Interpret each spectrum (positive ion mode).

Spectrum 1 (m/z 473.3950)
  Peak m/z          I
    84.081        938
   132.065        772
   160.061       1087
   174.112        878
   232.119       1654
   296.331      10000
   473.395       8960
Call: Assigned ions: 296.331 C20H42N+, 232.119 C10H18NO5+. C26H53N2O5+; most likely C26H52N2O5 as [M+H]+. No structure assigned. Observed at 16.1 min.

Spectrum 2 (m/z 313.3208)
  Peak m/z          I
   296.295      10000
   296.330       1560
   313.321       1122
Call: C19H41N2O+; most likely C19H40N2O as [M+H]+. No structure assigned. Observed at 15.7 min.

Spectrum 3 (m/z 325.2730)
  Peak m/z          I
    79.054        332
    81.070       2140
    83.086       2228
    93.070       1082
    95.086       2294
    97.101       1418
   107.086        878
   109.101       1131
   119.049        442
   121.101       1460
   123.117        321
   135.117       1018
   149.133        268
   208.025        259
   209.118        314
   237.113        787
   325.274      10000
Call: Main product ions: 121.101 C9H13+, 109.101 C8H13+, 97.101 C7H13+, 95.086 C7H11+, 83.086 C6H11+, 81.070 C6H9+. C20H37O3+; most likely C20H38O4 as [M+H-H2O]+. No structure assigned. Observed at 15.8 min.

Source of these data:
Organism or sample type: Serratia plymuthica
Mass spectrometer: Q-Exactive
Preparation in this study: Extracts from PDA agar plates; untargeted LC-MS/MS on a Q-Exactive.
Sample metadata: treatment: monoculture; medium: PDA agar
Dataset: Fusarium - Serratia Interaction
Tags: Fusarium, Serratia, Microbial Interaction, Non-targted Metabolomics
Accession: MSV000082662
